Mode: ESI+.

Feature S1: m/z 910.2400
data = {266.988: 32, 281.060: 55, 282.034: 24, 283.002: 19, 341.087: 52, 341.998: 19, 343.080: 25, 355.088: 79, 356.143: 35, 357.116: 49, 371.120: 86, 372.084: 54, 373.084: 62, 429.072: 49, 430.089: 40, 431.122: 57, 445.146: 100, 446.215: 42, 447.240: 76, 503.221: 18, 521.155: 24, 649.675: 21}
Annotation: Reads as siloxane background ion. A better scan would help confirm this. (p = 0.93). RT 57.3 min.

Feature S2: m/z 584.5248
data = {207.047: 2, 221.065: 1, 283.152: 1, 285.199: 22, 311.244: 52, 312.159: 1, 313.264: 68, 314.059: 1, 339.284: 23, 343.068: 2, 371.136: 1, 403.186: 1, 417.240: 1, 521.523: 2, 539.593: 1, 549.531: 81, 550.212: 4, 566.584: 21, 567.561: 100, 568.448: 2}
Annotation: Ion formula probably C35H70NO5+. Some main peaks are unassigned, so the spectrum may be mixed. RT 57.3 min.

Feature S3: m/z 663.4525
data = {439.203: (14, "C26H32O4P+"), 495.266: (100, "C30H40O4P+"), 551.328: (64, "C34H48O4P+"), 607.391: (15, "C38H56O4P+ (loss of C4H8)")}
Annotation: [M+H]+ of C42H63O4P, probably Tris(2,4-di-tert-butylphenyl)phosphate, CC(C)(C)c1ccc(OP(=O)(Oc2ccc(C(C)(C)C)cc2C(C)(C)C)Oc2ccc(C(C)(C)C)cc2C(C)(C)C)c(C(C)(C)C)c1. Likely class: Organic phosphoric acids and derivatives. (p = 0.80). RT 57.4 min.
Ranked candidates for C42H63O4P [M+H]+: Tris(2,4-di-tert-butylphenyl)phosphate, CC(C)(C)c1ccc(OP(=O)(Oc2ccc(C(C)(C)C)cc2C(C)(C)C)Oc2ccc(C(C)(C)C)cc2C(C)(C)C)c(C(C)(C)C)c1, p=0.80; tris(3,5-ditert-butylphenyl) phosphate, CC(C)(C)c1cc(OP(=O)(Oc2cc(C(C)(C)C)cc(C(C)(C)C)c2)Oc2cc(C(C)(C)C)cc(C(C)(C)C)c2)cc(C(C)(C)C)c1, p=0.04; none of these, p=0.16

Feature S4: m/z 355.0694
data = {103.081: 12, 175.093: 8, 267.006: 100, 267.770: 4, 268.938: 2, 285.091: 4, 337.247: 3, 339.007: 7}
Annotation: Reads as siloxane background ion. A better scan would help confirm this. (p = 0.93). RT 57.4 min.

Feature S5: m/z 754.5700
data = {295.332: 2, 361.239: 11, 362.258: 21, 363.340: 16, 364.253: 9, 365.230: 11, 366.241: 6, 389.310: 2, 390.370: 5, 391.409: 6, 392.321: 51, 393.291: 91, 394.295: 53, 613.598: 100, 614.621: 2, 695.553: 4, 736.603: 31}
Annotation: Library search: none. Candidate ion formulas, none certain: C41H82NNaO7P+, score 0.38. RT 57.5 min.

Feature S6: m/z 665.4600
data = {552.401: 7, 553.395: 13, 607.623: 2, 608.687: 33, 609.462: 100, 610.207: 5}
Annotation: Ion formula probably C42H64O4P+. What was isolated is the M+2 isotope of that ion. RT 57.5 min.

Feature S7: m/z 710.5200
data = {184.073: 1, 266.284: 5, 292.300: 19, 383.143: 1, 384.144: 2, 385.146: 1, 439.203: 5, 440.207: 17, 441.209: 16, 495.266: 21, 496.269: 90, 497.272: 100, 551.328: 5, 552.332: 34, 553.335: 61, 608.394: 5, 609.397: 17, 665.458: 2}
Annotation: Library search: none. Candidate ion formulas, none certain: C40H72NO9+, score 0.64. The first would be C40H71NO9 as [M+H]+. Under C40H72NO9+: assigned ions: 609.397 C34H57O9+, 553.335 C30H49O9+, 497.272 C26H41O9+, 292.300 C20H38N+, 266.284 C18H36N+. RT 57.5 min.

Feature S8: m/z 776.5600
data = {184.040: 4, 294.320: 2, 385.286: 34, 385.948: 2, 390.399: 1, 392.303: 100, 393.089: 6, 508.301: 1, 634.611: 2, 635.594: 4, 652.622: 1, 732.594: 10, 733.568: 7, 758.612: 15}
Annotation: Composition C45H79NO7P+; not identified further. A better scan would help confirm this. RT 57.6 min.

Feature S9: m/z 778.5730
data = {294.313: 2, 361.336: 3, 364.278: 6, 385.328: 2, 386.341: 3, 387.315: (42, "C25H41NO2+•"), 389.350: 11, 390.281: (30, "C27H36NO+"), 391.025: 2, 392.304: 100, 393.295: 8, 394.319: 4, 415.348: 4, 418.324: 15, 510.337: 1, 637.568: (30, "C40H78O3P+"), 638.219: 2, 760.580: 22}
Annotation: Composition C45H81NO7P+; not identified further. Likely class: Glycerophospholipids. A better scan would help confirm this. (p = 0.91). RT 57.7 min.

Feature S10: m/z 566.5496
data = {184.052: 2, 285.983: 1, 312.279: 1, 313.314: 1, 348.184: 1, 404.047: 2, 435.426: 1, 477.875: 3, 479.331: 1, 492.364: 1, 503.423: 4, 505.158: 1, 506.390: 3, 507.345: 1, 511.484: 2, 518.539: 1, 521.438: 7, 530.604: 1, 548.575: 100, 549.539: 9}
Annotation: Ion formula probably C36H72NO3+. A better scan would help confirm this. Some main peaks are unassigned, so the spectrum may be mixed. RT 57.7 min.

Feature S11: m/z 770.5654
data = {93.070: 3, 95.086: (6, "C7H11+"), 97.101: 3, 107.086: 3, 109.101: (5, "C8H13+"), 121.101: 4, 123.117: 3, 125.000: 2, 135.117: 2, 146.982: 7, 163.148: 3, 184.073: (100, "C5H15NO4P+"), 205.195: 2, 267.268: 3, 271.242: 2, 332.295: 3, 341.305: (20, "C21H41O3+"), 342.308: 2, 363.290: 2, 565.519: 3, 587.501: 4, 629.550: (58, "C41H73O4+")}
Annotation: Composition C43H81NO8P+; not identified further. Likely class: Glycerophospholipids. A better scan would help confirm this. (p = 0.91). RT 57.8 min.

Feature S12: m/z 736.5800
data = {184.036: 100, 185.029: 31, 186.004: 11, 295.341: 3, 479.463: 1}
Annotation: Ion formula probably C40H83NO8P+. A better scan would help confirm this. RT 57.8 min.

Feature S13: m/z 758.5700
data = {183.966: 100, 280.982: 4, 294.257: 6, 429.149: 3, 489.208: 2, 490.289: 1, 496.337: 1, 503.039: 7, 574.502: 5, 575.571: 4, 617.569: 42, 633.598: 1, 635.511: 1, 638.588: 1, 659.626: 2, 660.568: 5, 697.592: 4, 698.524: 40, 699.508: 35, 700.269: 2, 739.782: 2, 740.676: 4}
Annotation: Ion formula probably C40H82NNaO8P+. Another ion of the same compound would help confirm this. RT 57.8 min.

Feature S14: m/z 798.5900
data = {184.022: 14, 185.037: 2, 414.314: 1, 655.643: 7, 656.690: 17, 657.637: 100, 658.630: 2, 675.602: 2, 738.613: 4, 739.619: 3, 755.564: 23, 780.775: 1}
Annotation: Ion formula probably C45H83NO8P+. What was isolated is the M+2 isotope of that ion. RT 57.9 min.

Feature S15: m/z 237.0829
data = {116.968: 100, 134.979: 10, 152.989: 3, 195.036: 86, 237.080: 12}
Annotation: Reads as calcium adduct ion (CaC8H21O3S+). (p = 0.93). RT 57.9 min.

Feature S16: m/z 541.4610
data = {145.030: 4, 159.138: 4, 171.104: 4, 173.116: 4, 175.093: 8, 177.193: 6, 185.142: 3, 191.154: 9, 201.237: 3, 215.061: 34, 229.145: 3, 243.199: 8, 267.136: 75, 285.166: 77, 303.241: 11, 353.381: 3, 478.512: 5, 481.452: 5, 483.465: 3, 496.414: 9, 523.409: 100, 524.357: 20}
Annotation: Composition C36H61O3+; not identified further. A better scan would help confirm this. RT 57.9 min.

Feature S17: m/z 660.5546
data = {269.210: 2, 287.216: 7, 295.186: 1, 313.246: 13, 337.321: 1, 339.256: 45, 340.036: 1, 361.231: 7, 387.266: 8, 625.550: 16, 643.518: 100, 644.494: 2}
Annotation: Ion formula probably C41H74NO5+. RT 58.0 min.

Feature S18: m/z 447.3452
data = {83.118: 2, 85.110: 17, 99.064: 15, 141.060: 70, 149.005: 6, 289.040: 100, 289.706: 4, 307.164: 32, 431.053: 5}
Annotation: Ion formula probably C28H47O4+. A better scan would help confirm this. Some main peaks are unassigned, so the spectrum may be mixed. RT 58.1 min.

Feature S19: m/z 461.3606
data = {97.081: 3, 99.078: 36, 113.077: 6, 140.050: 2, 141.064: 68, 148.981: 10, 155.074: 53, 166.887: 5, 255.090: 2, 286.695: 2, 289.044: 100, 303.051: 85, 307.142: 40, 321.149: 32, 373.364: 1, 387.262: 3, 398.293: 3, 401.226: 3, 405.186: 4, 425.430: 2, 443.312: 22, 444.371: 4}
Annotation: Ion formula probably C29H49O4+. A better scan would help confirm this. Some main peaks are unassigned, so the spectrum may be mixed. RT 58.1 min.

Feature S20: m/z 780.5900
data = {93.070: (4, "C7H9+"), 95.086: (8, "C7H11+"), 97.101: (10, "C7H13+"), 109.101: (6, "C8H13+"), 111.117: (8, "C8H15+"), 119.086: (4, "C9H11+"), 121.101: (5, "C9H13+"), 133.102: (4, "C10H13+"), 146.982: 6, 184.073: (26, "C5H15NO4P+"), 356.295: (5, "C24H38NO+"), 387.290: (27, "C25H39O3+"), 388.293: 54, 389.298: 41, 390.309: 13, 391.312: 8, 392.291: (8, "C20H43NO4P+"), 393.296: 10, 394.300: 6, 597.485: (10, "C32H70O7P+"), 639.571: (100, "C43H75O3+"), 721.471: 4}
Annotation: Ion formula probably C45H83NO7P+. A better scan would help confirm this. (p = 0.70). RT 58.2 min.

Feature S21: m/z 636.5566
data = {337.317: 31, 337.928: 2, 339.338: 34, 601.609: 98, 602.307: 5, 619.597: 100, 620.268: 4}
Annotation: Reads as inorganic or metal-containing ion. (p = 0.80). RT 58.2 min.

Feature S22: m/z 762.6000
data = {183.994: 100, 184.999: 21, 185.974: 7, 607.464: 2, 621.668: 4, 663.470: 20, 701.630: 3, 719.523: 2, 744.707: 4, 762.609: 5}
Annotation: Ion formula probably C42H85NO8P+. A better scan would help confirm this. RT 58.3 min.

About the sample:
Source: Mus musculus
MS platform: LTQ Orbitrap Velos
Method: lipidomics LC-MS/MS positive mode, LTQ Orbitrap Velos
Time: 1 days
Material: lung
Dataset: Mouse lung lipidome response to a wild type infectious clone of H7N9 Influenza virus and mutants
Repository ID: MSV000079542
